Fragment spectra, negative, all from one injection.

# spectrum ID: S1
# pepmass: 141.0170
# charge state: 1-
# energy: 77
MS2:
59.0139; 100.0% <C2H3O2- (loss of C2H3NaO2)>
$$$$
Ion formula probably C4H6NaO4-. Another ion of the same compound would help confirm this. (p = 0.82). tR 1001 s.

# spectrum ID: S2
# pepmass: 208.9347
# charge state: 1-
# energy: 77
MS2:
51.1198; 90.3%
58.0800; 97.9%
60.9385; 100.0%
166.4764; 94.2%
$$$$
Ion formula probably C5H3Cl2N2OS-. This scan alone may not settle the call. Much of the strong signal is not assigned to this ion. tR 1001 s.

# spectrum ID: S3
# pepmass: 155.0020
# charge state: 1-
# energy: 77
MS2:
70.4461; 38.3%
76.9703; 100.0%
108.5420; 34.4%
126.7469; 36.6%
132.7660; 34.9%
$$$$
Composition C3H7O5S-; not identified further. This scan alone may not settle the call. tR 1002 s.

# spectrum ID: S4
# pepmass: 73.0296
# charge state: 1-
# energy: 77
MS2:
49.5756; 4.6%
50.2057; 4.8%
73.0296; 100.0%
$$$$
Ion formula probably C3H5O2-. This scan alone may not settle the call. tR 1002 s.

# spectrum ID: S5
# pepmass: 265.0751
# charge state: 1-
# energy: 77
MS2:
59.0139; 100.0% <C2H3O2->
64.9717; 25.7%
143.9310; 25.9%
248.1119; 32.4%
$$$$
C10H17O6S-; most likely C10H18O6S as [M-H]-. No structure assigned. This scan alone may not settle the call. (p = 0.74). tR 1002 s.

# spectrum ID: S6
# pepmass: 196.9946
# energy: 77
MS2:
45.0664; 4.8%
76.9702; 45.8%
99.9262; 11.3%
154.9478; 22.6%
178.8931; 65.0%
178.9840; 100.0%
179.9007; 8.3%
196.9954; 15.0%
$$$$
Reads as inorganic or metal-containing ion. (p = 0.80). tR 1002 s.

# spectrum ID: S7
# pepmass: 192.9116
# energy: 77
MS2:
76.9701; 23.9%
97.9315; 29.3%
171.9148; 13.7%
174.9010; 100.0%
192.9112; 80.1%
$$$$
Reads as inorganic or metal-containing ion. This scan alone may not settle the call. (p = 0.78). tR 1002 s.

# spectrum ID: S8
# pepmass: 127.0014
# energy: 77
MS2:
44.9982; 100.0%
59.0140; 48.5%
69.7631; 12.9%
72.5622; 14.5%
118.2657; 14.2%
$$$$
Reads as salt cluster ion (C3H4O4Na-). (p = 0.97). tR 1003 s.

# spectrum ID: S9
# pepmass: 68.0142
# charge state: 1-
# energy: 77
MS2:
50.0037; 60.1% <C3N- (loss of H2O)>
53.4661; 7.9%
62.8208; 8.0%
68.0143; 100.0% <precursor>
$$$$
C3H2NO-; most likely C3H3NO as [M-H]-. No structure assigned. This scan alone may not settle the call. (p = 0.86). tR 1003 s.

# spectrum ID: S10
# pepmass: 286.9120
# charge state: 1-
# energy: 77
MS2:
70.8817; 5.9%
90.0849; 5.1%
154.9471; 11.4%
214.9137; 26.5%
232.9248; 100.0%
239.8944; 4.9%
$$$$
Reads as inorganic or metal-containing ion. This scan alone may not settle the call. (p = 0.78). tR 1004 s.

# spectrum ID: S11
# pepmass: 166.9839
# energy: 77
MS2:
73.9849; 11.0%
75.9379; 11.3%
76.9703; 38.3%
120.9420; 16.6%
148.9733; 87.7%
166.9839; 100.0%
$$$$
Reads as inorganic or metal-containing ion. (p = 0.80). tR 1004 s.

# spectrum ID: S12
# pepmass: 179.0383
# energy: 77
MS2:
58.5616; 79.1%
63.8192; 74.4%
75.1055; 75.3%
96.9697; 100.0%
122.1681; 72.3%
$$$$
Reads as inorganic or metal-containing ion. This scan alone may not settle the call. (p = 0.78). tR 1004 s.

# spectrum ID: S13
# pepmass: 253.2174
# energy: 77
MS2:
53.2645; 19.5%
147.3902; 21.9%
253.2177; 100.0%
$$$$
Composition C16H29O2-; not identified further. This scan alone may not settle the call. The spectrum may be mixed. tR 1004 s.

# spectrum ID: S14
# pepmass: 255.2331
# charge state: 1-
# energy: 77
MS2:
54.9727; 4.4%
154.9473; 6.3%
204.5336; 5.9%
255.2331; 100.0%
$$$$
Composition C16H31O2-; not identified further. This scan alone may not settle the call. tR 1005 s.

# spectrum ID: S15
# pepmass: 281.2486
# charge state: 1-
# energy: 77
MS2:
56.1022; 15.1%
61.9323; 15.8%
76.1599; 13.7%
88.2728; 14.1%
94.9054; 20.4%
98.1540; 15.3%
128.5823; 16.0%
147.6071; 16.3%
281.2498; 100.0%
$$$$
Composition C18H33O2-; not identified further. This scan alone may not settle the call. Much of the strong signal is not assigned to this ion. tR 1005 s.

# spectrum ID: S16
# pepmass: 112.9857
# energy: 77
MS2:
51.3651; 16.6%
51.5055; 15.1%
57.2390; 15.3%
68.9957; 100.0% <CF3- (loss of CO2)>
108.2154; 19.8%
$$$$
[M-H]- of C2HF3O2, probably Trifluoroacetic acid, O=C(O)C(F)(F)F. This scan alone may not settle the call. (p = 0.77). tR 1005 s.
Structure candidates for C2HF3O2 [M-H]-, most likely first: 0.77 Trifluoroacetic acid, O=C(O)C(F)(F)F; 0.23 none of these

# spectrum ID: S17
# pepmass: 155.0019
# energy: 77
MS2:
76.9704; 100.0% <CHO2S- (loss of C2H6O3)>
93.7231; 26.0%
$$$$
Ion formula probably C3H7O5S-. This scan alone may not settle the call. (p = 0.90). tR 1005 s.
Structure candidates for C3H8O5S [M-H]-, most likely first: 0.10 methyl 2,2-dihydroxyethanesulfonate, COS(=O)(=O)CC(O)O; 0.03 2-hydroxypropan-2-yl hydrogen sulfate, CC(C)(O)OS(=O)(=O)O; 0.87 none of these

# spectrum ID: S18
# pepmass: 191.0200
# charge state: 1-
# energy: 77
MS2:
43.8310; 16.9%
52.3225; 15.7%
87.0089; 41.4% <C3H3O3->
92.2970; 19.7%
111.0090; 100.0% <C5H3O3- (loss of CH4O4)>
164.6443; 15.5%
176.0438; 15.0%
185.4371; 13.6%
$$$$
Tentatively Citric acid, O=C(O)CC(O)(CC(=O)O)C(=O)O or a related isomer (C6H8O7, [M-H]-). (p = 0.52). tR 1005 s.
Structure candidates for C6H8O7 [M-H]-, most likely first: 0.39 Citric acid, O=C(O)CC(O)(CC(=O)O)C(=O)O; 0.11 Glucaro-1,4-lactone, O=C1OC(C(O)C(=O)O)C(O)C1O; 0.05 4,5-dehydro-glucuronic acid, O=C(O)C1=C(O)C(O)C(O)C(O)O1; 0.45 none of these

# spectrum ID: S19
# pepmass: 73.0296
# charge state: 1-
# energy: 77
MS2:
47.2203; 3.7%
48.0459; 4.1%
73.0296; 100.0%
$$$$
Ion formula probably C3H5O2-. This scan alone may not settle the call. tR 1006 s.

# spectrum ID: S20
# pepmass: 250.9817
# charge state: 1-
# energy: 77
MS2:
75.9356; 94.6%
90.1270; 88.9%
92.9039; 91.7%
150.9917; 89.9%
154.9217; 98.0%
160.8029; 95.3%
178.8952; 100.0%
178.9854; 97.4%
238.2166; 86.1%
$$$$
Reads as inorganic or metal-containing ion. (p = 0.65). tR 1006 s.

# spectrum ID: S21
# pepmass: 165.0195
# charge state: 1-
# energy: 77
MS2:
56.6645; 20.3%
78.9089; 16.4%
105.5639; 17.8%
121.0301; 100.0% <C7H5O2- (loss of CO2)>
123.1940; 17.8%
143.7153; 18.7%
$$$$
C8H5O4-; most likely C8H6O4 as [M-H]-. No structure assigned. This scan alone may not settle the call. (p = 0.90). tR 1007 s.

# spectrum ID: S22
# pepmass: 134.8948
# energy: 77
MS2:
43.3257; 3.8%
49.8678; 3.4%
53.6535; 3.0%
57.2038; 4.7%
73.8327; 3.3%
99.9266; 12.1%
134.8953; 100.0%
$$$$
Reads as inorganic or metal-containing ion. This scan alone may not settle the call. (p = 0.78). tR 1007 s.

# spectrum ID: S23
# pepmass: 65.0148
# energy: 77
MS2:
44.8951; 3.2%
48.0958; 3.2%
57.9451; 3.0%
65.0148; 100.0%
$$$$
Composition C3HN2-; not identified further. This scan alone may not settle the call. tR 1007 s.

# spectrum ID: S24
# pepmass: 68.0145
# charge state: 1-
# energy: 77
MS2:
41.3451; 8.0%
42.2568; 8.3%
43.8438; 7.7%
50.0039; 56.0% <C3N- (loss of H2O)>
68.0146; 100.0% <precursor>
$$$$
C3H2NO-; most likely C3H3NO as [M-H]-. No structure assigned. This scan alone may not settle the call. (p = 0.85). tR 1007 s.

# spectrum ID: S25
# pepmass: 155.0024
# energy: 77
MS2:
59.0143; 34.5% <C2H3O2- (loss of CH4O3S)>
61.4678; 22.0%
76.9706; 100.0% <CHO2S- (loss of C2H6O3)>
98.7951; 26.4%
$$$$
Ion formula probably C3H7O5S-. (p = 0.72). tR 1008 s.
Structure candidates, most likely first: 0.06 LLQ, O=S(=O)(O)CC(O)CO as [M-H]-; 0.04 methyl hydroxymethanesulfinate, COS(=O)CO as [M+HCOO]-; 0.04 1,2,3-trihydroxypropane-1-sulfinic acid, O=S(O)C(O)C(O)CO as [M-H]-; 0.86 none of these

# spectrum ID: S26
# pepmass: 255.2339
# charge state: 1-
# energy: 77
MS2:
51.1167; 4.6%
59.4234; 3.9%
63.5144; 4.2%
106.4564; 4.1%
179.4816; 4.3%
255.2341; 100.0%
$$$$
Composition C16H31O2-; not identified further. This scan alone may not settle the call. tR 1008 s.

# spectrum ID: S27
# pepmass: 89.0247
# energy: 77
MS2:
43.0191; 37.8% <C2H3O- (loss of CH2O2)>
43.5260; 5.6%
44.5238; 5.4%
57.5358; 5.6%
64.6867; 6.6%
81.6748; 5.8%
89.0248; 100.0% <precursor>
$$$$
Composition C3H5O3-; not identified further. This scan alone may not settle the call. (p = 0.98). tR 1008 s.

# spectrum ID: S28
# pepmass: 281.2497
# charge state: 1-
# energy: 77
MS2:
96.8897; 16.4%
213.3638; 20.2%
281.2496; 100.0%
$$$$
Ion formula probably C18H33O2-. This scan alone may not settle the call. tR 1008 s.

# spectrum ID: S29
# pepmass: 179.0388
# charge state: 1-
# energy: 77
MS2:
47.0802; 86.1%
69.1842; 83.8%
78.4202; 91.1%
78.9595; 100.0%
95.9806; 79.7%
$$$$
Ion formula probably C6H11O4S-. This scan alone may not settle the call. Much of the strong signal is not assigned to this ion. tR 1008 s.

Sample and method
Source: Escherichia coli
Mass spectrometer: Thermo Orbitrap Exploris 240
This injection: strain: clinical isolate; material: bacterial cell pellet; time: 0 h; dose: 4x MIC
Data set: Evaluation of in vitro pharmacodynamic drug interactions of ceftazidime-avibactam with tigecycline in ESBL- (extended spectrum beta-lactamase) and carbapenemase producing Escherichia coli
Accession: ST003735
